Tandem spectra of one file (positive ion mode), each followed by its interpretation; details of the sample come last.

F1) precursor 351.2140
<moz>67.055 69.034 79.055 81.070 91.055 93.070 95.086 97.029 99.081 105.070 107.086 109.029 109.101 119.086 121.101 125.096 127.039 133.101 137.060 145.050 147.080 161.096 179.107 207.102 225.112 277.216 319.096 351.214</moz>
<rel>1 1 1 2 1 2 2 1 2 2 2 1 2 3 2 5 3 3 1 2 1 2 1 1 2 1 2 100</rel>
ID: Candidate ion formulas, none certain: C18H32NaO5+ (95% of fragment height). Small ions: 133.101 C10H13+, 127.039 C6H7O3+, 125.096 C8H13O+, 121.101 C9H13+, 119.086 C9H11+, 109.101 C8H13+, 109.029 C6H5O2+, 107.086 C8H11+, 105.070 C8H9+, 99.081 C6H11O+, 97.029 C5H5O2+, 95.086 C7H11+, 93.070 C7H9+, 91.055 C7H7+, 81.070 C6H9+, 79.055 C6H7+, 69.034 C4H5O+, 67.055 C5H7+. CE 27.5.

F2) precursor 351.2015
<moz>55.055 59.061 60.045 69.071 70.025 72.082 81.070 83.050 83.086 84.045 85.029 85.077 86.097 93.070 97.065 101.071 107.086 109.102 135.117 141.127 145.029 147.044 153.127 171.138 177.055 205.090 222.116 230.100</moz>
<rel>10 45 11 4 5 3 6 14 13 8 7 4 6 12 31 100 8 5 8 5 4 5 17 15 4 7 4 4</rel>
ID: Tentative composition C16H31O8+. Much of the strong signal is not assigned to this ion. CE 27.5.

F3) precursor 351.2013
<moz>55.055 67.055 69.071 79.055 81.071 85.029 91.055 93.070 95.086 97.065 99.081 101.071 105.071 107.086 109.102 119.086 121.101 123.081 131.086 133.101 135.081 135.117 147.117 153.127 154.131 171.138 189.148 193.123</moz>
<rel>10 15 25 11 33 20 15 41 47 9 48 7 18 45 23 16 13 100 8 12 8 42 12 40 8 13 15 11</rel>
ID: Tentative composition C16H31O8+. Confidence 0.82. CE 27.5.
Peak assignments: 193.123 C12H17O2+ | 189.148 C10H21O3+ | 171.138 C10H19O2+ | 153.127 C10H17O+ | 147.117 C11H15+ | 135.117 C10H15+ | 135.081 C9H11O+ | 133.101 C10H13+ | 131.086 C10H11+ | 123.081 C8H11O+ | 121.101 C9H13+ | 119.086 C9H11+ | 109.102 C8H13+ | 107.086 C8H11+ | 105.071 C8H9+ | 99.081 C6H11O+ | 97.065 C6H9O+ | 95.086 C7H11+ | 93.070 C7H9+ | 91.055 C7H7+ | 85.029 C4H5O2+ | 81.071 C6H9+ | 79.055 C6H7+ | 69.071 C5H9+ | 67.055 C5H7+ | 55.055 C4H7+

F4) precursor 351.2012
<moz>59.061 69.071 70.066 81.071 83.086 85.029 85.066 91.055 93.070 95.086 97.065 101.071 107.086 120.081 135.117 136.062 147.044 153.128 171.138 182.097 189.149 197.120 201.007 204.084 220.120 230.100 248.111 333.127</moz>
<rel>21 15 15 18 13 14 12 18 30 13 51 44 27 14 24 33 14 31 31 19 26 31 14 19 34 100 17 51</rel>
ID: Losses from the precursor: C6H10O5 to 189.149, C6H12O6 to 171.138. Small ions: 153.128 C10H17O+, 136.062 C5H6N5+, 135.117 C10H15+, 120.081 C8H10N+, 107.086 C8H11+, 101.071 C4H9N2O+, 97.065 C6H9O+, 95.086 C7H11+, 93.070 C7H9+, 91.055 C7H7+, 85.066 C5H9O+, 85.029 C4H5O2+, 83.086 C6H11+, 81.071 C6H9+, 70.066 C4H8N+. CE 27.5.

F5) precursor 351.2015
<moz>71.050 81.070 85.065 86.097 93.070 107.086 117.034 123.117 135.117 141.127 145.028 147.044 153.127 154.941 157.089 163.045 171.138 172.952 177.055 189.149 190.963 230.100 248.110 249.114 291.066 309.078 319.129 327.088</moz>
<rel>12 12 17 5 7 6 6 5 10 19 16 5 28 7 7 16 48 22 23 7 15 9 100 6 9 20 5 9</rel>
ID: Ion C16H31O8+, likely [M+H]+ of C16H30O8; structure open. Confidence 0.78. CE 27.5.
Peak assignments: 189.149 C10H21O3+ | 177.055 C10H9O3+ | 171.138 C10H19O2+ | 153.127 C10H17O+ | 147.044 C9H7O2+ | 145.028 C9H5O2+ | 141.127 C9H17O+ | 135.117 C10H15+ | 123.117 C9H15+ | 117.034 C8H5O+ | 107.086 C8H11+ | 93.070 C7H9+ | 85.065 C5H9O+ | 81.070 C6H9+ | 71.050 C4H7O+

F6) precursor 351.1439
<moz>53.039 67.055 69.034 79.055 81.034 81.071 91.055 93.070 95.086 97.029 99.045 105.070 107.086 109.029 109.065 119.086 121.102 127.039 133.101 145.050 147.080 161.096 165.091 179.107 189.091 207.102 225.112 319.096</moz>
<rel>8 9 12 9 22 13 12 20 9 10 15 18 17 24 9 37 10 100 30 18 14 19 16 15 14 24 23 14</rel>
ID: Tentative composition C18H23O7+. Confidence 0.89. CE 27.5.
Peak assignments: 225.112 C12H17O4+ | 207.102 C12H15O3+ | 189.091 C12H13O2+ | 179.107 C11H15O2+ | 165.091 C10H13O2+ | 161.096 C11H13O+ | 147.080 C10H11O+ | 145.050 C6H9O4+ | 133.101 C10H13+ | 127.039 C6H7O3+ | 121.102 C9H13+ | 119.086 C9H11+ | 109.065 C7H9O+ | 109.029 C6H5O2+ | 107.086 C8H11+ | 105.070 C8H9+ | 99.045 C5H7O2+ | 97.029 C5H5O2+ | 95.086 C7H11+ | 93.070 C7H9+ | 91.055 C7H7+ | 81.071 C6H9+ | 81.034 C5H5O+ | 79.055 C6H7+ | 69.034 C4H5O+ | 67.055 C5H7+ | 53.039 C4H5+

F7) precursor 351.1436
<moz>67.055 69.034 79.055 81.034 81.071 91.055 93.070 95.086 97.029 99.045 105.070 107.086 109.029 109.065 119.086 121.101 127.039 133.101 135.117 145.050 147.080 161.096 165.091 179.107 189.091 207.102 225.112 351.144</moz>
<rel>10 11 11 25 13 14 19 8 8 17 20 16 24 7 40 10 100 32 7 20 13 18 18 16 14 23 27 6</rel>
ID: Tentative composition C18H23O7+. Confidence 0.89. CE 27.5.
Peak assignments: 351.144 precursor | 225.112 C12H17O4+ | 207.102 C12H15O3+ | 189.091 C12H13O2+ | 179.107 C11H15O2+ | 165.091 C10H13O2+ | 161.096 C11H13O+ | 147.080 C10H11O+ | 145.050 C6H9O4+ | 135.117 C10H15+ | 133.101 C10H13+ | 127.039 C6H7O3+ | 121.101 C9H13+ | 119.086 C9H11+ | 109.065 C7H9O+ | 109.029 C6H5O2+ | 107.086 C8H11+ | 105.070 C8H9+ | 99.045 C5H7O2+ | 97.029 C5H5O2+ | 95.086 C7H11+ | 93.070 C7H9+ | 91.055 C7H7+ | 81.071 C6H9+ | 81.034 C5H5O+ | 79.055 C6H7+ | 69.034 C4H5O+ | 67.055 C5H7+

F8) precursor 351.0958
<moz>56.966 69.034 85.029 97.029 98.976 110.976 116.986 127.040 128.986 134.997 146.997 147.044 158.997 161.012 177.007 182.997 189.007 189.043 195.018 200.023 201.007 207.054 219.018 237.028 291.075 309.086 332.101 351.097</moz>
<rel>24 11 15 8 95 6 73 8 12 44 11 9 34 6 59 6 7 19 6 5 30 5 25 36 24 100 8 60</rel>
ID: Likely calcium adduct ion: CaC12H23O9+. Confidence 0.72. CE 27.5.

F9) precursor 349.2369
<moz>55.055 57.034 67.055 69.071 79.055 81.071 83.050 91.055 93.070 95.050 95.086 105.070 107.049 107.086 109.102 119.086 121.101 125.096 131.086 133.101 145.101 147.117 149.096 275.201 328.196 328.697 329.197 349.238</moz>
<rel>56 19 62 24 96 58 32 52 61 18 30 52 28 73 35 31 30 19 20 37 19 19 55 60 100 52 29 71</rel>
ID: Composition C21H33O4+; not identified further. Confidence 1.00. CE 27.5.
Peak assignments: 349.238 precursor | 275.201 C18H27O2+ loss of C3H6O2 | 149.096 C10H13O+ | 147.117 C11H15+ | 145.101 C11H13+ | 133.101 C10H13+ | 131.086 C10H11+ | 125.096 C8H13O+ | 121.101 C9H13+ | 119.086 C9H11+ | 109.102 C8H13+ | 107.086 C8H11+ | 107.049 C7H7O+ | 105.070 C8H9+ | 95.086 C7H11+ | 95.050 C6H7O+ | 93.070 C7H9+ | 91.055 C7H7+ | 83.050 C5H7O+ | 81.071 C6H9+ | 79.055 C6H7+ | 69.071 C5H9+ | 67.055 C5H7+ | 57.034 C3H5O+ | 55.055 C4H7+

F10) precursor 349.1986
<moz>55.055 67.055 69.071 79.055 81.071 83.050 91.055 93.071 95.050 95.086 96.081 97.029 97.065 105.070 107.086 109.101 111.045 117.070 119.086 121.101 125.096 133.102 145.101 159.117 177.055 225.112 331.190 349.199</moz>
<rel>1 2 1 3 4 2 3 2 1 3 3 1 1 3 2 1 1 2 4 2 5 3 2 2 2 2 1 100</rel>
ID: Tentative composition C18H30NaO5+. Confidence 0.57. CE 27.5.
Peak assignments: 349.199 precursor | 225.112 C12H17O4+ | 177.055 C10H9O3+ | 159.117 C12H15+ | 145.101 C11H13+ | 133.102 C10H13+ | 125.096 C8H13O+ | 121.101 C9H13+ | 119.086 C9H11+ | 117.070 C9H9+ | 111.045 C6H7O2+ | 109.101 C8H13+ | 107.086 C8H11+ | 105.070 C8H9+ | 97.065 C6H9O+ | 97.029 C5H5O2+ | 95.086 C7H11+ | 95.050 C6H7O+ | 93.071 C7H9+ | 91.055 C7H7+ | 83.050 C5H7O+ | 81.071 C6H9+ | 79.055 C6H7+ | 69.071 C5H9+ | 67.055 C5H7+ | 55.055 C4H7+

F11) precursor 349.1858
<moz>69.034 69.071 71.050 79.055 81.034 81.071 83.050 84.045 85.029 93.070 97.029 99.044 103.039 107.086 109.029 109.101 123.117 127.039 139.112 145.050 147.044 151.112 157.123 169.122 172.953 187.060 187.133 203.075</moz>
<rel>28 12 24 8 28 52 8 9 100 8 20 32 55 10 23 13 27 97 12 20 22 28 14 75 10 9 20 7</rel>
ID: Ion C16H29O8+, likely [M+H]+ of C16H28O8; structure open. Confidence 0.73. CE 27.5.
Peak assignments: 187.133 C10H19O3+ | 187.060 C8H11O5+ | 169.122 C10H17O2+ | 157.123 C9H17O2+ | 151.112 C10H15O+ | 147.044 C9H7O2+ | 145.050 C6H9O4+ | 139.112 C9H15O+ | 127.039 C6H7O3+ | 123.117 C9H15+ | 109.101 C8H13+ | 109.029 C6H5O2+ | 107.086 C8H11+ | 103.039 C4H7O3+ | 99.044 C5H7O2+ | 97.029 C5H5O2+ | 93.070 C7H9+ | 85.029 C4H5O2+ | 83.050 C5H7O+ | 81.071 C6H9+ | 81.034 C5H5O+ | 79.055 C6H7+ | 71.050 C4H7O+ | 69.071 C5H9+ | 69.034 C4H5O+

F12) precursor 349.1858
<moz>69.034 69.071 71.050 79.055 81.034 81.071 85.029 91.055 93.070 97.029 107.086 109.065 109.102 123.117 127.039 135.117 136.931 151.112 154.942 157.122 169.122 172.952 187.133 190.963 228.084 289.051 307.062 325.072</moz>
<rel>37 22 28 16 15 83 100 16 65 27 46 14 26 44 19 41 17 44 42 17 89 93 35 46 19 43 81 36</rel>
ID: Ion C16H29O8+, likely [M+H]+ of C16H28O8; structure open. Confidence 0.71. CE 27.5.
Peak assignments: 187.133 C10H19O3+ | 169.122 C10H17O2+ | 157.122 C9H17O2+ | 151.112 C10H15O+ | 135.117 C10H15+ | 127.039 C6H7O3+ | 123.117 C9H15+ | 109.102 C8H13+ | 109.065 C7H9O+ | 107.086 C8H11+ | 97.029 C5H5O2+ | 93.070 C7H9+ | 91.055 C7H7+ | 85.029 C4H5O2+ | 81.071 C6H9+ | 81.034 C5H5O+ | 79.055 C6H7+ | 71.050 C4H7O+ | 69.071 C5H9+ | 69.034 C4H5O+

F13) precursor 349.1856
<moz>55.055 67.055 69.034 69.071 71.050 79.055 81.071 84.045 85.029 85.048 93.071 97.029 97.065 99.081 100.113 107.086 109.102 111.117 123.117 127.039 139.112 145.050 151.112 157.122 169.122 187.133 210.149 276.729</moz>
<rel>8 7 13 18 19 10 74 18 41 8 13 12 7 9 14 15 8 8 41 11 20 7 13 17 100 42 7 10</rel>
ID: Ion C16H29O8+, likely [M+H]+ of C16H28O8; structure open. Confidence 0.75. CE 27.5.
Peak assignments: 187.133 C10H19O3+ | 169.122 C10H17O2+ | 157.122 C9H17O2+ | 151.112 C10H15O+ | 145.050 C6H9O4+ | 139.112 C9H15O+ | 127.039 C6H7O3+ | 123.117 C9H15+ | 111.117 C8H15+ | 109.102 C8H13+ | 107.086 C8H11+ | 99.081 C6H11O+ | 97.065 C6H9O+ | 97.029 C5H5O2+ | 93.071 C7H9+ | 85.029 C4H5O2+ | 81.071 C6H9+ | 79.055 C6H7+ | 71.050 C4H7O+ | 69.071 C5H9+ | 69.034 C4H5O+ | 67.055 C5H7+ | 55.055 C4H7+

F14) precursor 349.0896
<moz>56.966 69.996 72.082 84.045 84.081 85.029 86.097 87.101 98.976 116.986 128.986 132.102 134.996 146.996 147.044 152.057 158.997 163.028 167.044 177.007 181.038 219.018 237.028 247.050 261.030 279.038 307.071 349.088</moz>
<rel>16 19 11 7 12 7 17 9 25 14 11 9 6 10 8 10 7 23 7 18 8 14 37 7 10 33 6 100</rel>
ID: Small ions: 132.102 C6H14NO2+, 86.097 C5H12N+, 85.029 C4H5O2+, 84.081 C5H10N+, 84.045 C4H6NO+, 72.082 C4H10N+. CE 27.5.

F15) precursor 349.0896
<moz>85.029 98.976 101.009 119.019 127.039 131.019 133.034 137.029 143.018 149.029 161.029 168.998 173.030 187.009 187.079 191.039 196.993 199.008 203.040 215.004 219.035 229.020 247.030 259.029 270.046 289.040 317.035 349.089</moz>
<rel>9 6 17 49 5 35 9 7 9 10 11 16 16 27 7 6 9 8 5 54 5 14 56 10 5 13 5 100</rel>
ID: Small ions: 127.039 C6H7O3+, 85.029 C4H5O2+. CE 27.5.

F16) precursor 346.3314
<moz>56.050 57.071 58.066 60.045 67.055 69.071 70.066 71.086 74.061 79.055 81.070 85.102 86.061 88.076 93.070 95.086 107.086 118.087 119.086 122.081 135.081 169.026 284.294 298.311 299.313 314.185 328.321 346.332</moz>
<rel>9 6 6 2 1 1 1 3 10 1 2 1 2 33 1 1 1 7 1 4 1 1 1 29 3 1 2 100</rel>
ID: Tentatively N,N-bis(2-hydroxyethyl)hexadecan-1-amine oxide, CCCCCCCCCCCCCCCC[N+]([O-])(CCO)CCO or a related isomer (C20H43NO3, [M+H]+). Likely class: Organonitrogen compounds. Confidence 0.60. CE 27.5.
Peak assignments: 346.332 precursor | 328.321 C20H42NO2+ loss of H2O | 298.311 C19H40NO+ loss of CH4O2 | 122.081 C4H12NO3+ | 118.087 C5H12NO2+ | 88.076 C4H10NO+ | 86.061 C4H8NO+ | 85.102 C6H13+ | 81.070 C6H9+ | 74.061 C3H8NO+ | 71.086 C5H11+ | 60.045 C2H6NO+ | 58.066 C3H8N+ | 57.071 C4H9+ | 56.050 C3H6N+
Candidates for C20H43NO3 [M+H]+, with the chance of each: N,N-bis(2-hydroxyethyl)hexadecan-1-amine oxide, CCCCCCCCCCCCCCCC[N+]([O-])(CCO)CCO 0.60 | not listed 0.40

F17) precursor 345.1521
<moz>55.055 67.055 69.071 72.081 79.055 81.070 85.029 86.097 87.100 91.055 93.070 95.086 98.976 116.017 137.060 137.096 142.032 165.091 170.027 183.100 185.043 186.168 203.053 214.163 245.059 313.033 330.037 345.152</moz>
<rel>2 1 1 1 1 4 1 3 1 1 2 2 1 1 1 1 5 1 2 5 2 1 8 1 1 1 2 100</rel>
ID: Losses from the precursor: C6H10O5 to 183.100. Small ions: 137.096 C9H13O+, 95.086 C7H11+, 93.070 C7H9+, 91.055 C7H7+, 86.097 C5H12N+, 85.029 C4H5O2+, 81.070 C6H9+, 79.055 C6H7+, 72.081 C4H10N+, 69.071 C5H9+, 67.055 C5H7+. CE 27.5.

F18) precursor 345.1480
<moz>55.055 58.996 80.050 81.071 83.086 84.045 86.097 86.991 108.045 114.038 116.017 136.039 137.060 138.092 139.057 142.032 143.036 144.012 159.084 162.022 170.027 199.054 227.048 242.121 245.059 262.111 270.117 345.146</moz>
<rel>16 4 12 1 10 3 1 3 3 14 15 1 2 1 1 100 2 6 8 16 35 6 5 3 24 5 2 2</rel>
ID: Tentative composition C15H25N2O5S+. Confidence 0.73. CE 27.5.
Peak assignments: 345.146 precursor | 262.111 C11H20NO4S+ loss of C4H5NO | 245.059 C9H13N2O4S+ | 227.048 C9H11N2O3S+ | 199.054 C8H11N2O2S+ | 170.027 C7H8NO2S+ | 162.022 C5H8NO3S+ | 159.084 C8H15OS+ | 144.012 C5H6NO2S+ | 142.032 C6H8NOS+ | 116.017 C4H6NOS+ | 114.038 C5H8NS+ | 83.086 C6H11+ | 80.050 C5H6N+ | 58.996 C2H3S+ | 55.055 C4H7+

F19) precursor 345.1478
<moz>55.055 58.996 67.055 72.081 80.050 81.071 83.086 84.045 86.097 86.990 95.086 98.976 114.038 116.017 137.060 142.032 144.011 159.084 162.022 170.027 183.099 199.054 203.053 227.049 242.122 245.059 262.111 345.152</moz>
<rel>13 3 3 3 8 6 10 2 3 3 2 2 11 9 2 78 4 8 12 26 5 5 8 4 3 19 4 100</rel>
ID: Candidate ion formulas, none certain: C15H25N2O5S+ (88% of fragment height). Small ions: 83.086 C6H11+, 81.071 C6H9+, 80.050 C5H6N+. CE 27.5.

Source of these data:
Source given for the study: Solidago canadensis
Mass spectrometer: Q Exactive
Data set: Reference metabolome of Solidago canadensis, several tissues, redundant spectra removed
